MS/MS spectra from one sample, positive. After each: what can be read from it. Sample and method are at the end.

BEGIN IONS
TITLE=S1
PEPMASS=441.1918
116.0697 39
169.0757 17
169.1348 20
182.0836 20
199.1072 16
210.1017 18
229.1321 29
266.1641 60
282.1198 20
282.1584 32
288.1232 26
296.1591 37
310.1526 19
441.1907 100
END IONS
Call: Small ions: 116.0697 C5H10NO2+. Elutes at 240 s.

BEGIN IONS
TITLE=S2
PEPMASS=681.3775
86.0971 33 C5H12N+
102.0555 34 C4H8NO2+
116.0712 43 C5H10NO2+
197.1273 58
213.1225 42 C10H17N2O3+
215.1396 32 C10H19N2O3+
225.1230 45 C11H17N2O3+
229.1534 30 C11H21N2O3+
326.1692 26
354.1646 100
355.1677 28
439.2535 53
467.2485 78
468.2495 25
END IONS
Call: Tentative composition C32H53N6O10+. Elutes at 242 s.

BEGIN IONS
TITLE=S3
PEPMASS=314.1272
110.0735 12
130.0685 12
154.0608 9
167.0593 11 C11H7N2+
181.0759 14 C12H9N2+
182.0836 100
195.0538 16 C12H7N2O+
196.0598 7
198.1022 23 C12H12N3+
211.0501 15
229.0585 12
286.1337 8 C19H16N3+
312.1127 21
314.1269 16 precursor
END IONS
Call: Tentatively 3-(9H-pyrido[3,4-b]indol-1-ylmethyl)-1,3-dihydroindol-2-one, O=C1Nc2ccccc2C1Cc1nccc2c1[nH]c1ccccc12 (C20H15N3O, [M+H]+). A better scan would help confirm this. Elutes at 243 s.
Structure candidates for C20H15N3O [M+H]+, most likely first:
3-(9H-pyrido[3,4-b]indol-1-ylmethyl)-1,3-dihydroindol-2-one, O=C1Nc2ccccc2C1Cc1nccc2c1[nH]c1ccccc12: 0.60
none of these: 0.40

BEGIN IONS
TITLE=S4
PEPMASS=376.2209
91.0532 13 C7H7+
106.0649 32 C7H8N+
118.0646 25 C8H8N+
145.1014 5 C11H13+
146.0602 5 C9H8NO+
174.1274 100 C12H16N+
175.1315 17
217.1327 38 C13H17N2O+
218.1347 6
231.1486 35 C14H19N2O+
259.1437 10 C15H19N2O2+
263.1378 50 C14H19N2O3+
264.1410 7
376.2238 7 precursor
END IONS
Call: Tentative composition C20H30N3O4+. A better scan would help confirm this. Elutes at 244 s.

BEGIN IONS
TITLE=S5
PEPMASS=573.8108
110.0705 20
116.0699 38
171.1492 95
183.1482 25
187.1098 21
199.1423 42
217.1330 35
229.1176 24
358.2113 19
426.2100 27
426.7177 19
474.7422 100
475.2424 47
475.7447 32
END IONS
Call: Small ions: 116.0699 C5H10NO2+. Elutes at 247 s.

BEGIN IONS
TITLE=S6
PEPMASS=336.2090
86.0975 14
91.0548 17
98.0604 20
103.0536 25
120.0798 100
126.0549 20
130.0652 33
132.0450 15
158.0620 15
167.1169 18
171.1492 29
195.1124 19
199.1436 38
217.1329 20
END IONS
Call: Small ions: 86.0975 C5H12N+. Elutes at 247 s.

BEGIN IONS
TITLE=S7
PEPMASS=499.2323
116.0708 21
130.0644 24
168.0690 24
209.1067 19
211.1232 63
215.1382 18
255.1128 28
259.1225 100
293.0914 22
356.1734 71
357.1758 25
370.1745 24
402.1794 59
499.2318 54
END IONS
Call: Small ions: 116.0708 C5H10NO2+. Elutes at 248 s.

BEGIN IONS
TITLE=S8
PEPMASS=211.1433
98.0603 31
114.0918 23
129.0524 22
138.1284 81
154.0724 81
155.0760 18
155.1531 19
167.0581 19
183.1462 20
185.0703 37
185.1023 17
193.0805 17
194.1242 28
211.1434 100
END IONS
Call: [M+H]+ of C11H18N2O2; a weak lead is Cyclo(proline-leucine), CC(C)CC1NC(=O)C2CCCN2C1=O or something close to it. Much of the strong signal is not assigned to this ion. Elutes at 250 s.

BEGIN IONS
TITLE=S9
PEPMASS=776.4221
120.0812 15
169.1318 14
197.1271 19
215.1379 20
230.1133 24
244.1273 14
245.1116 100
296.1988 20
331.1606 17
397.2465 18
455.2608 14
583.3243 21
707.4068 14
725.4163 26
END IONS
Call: No annotation. Elutes at 251 s.

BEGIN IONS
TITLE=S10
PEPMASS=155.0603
85.0408 3
91.0608 5
101.0397 10 C8H5+
101.0575 3
102.0299 3
103.0515 3
119.0498 7
128.0491 56 C9H6N+
129.0474 28
131.0438 3
142.8177 3
153.0458 4
153.1040 3
155.0596 100 precursor
END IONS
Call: C10H7N2+; most likely C10H6N2 as [M+H]+. No structure assigned. A better scan would help confirm this. Elutes at 252 s.
Structure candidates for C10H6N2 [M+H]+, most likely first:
3,6-diazatricyclo[6.2.2.02,7]dodeca-1,3,5,7,9,11-hexaene, c1cnc2c3ccc(cc3)c2n1: 0.11
none of these: 0.89

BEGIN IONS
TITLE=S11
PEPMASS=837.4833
116.0705 20 C5H10NO2+
183.1473 36
217.1320 16
229.1550 46 C11H21N2O3+
245.1272 23
252.1333 28
263.1395 20
337.2222 72
338.2252 18
365.2163 87
593.3619 100
594.3666 46
609.3378 31
837.4832 99 precursor
END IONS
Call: Tentative composition C43H65N8O9+. Another ion of the same compound would help confirm this. Elutes at 252 s.

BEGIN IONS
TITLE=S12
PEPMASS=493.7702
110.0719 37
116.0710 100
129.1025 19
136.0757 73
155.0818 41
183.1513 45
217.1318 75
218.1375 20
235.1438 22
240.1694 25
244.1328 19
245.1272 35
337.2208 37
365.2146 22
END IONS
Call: Small ions: 116.0710 C5H10NO2+. Elutes at 252 s.

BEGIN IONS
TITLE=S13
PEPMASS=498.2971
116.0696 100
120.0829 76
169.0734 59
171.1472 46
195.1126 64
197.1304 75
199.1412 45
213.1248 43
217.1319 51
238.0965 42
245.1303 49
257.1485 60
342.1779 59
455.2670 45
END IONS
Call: Small ions: 116.0696 C5H10NO2+. Elutes at 252 s.

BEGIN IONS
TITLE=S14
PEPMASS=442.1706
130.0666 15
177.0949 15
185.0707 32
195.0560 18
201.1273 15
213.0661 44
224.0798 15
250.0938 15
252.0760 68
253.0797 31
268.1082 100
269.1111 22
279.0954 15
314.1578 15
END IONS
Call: Not annotated. Elutes at 254 s.

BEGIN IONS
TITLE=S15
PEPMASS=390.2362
84.0428 9 C4H6NO+
86.0966 10 C5H12N+
105.0704 14 C8H9+
110.0722 16 C5H8N3+
120.0809 19 C8H10N+
130.0642 15 C9H8N+
132.0802 69 C9H10N+
144.0773 9 C5H10N3O2+
188.1431 100 C13H18N+
231.1479 15 C14H19N2O+
244.1584 9
245.1637 18 C15H21N2O+
277.1534 38 C15H21N2O3+
278.1564 14
END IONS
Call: Tentative composition C21H32N3O4+. Elutes at 255 s.

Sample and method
Source given for the study: environmental samples
Instrument: maXis
Preparation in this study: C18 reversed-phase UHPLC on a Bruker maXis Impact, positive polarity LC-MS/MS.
Material: bacterial isolate
Setting: cave
Study: Cave Bacteria Metabolic Profiling
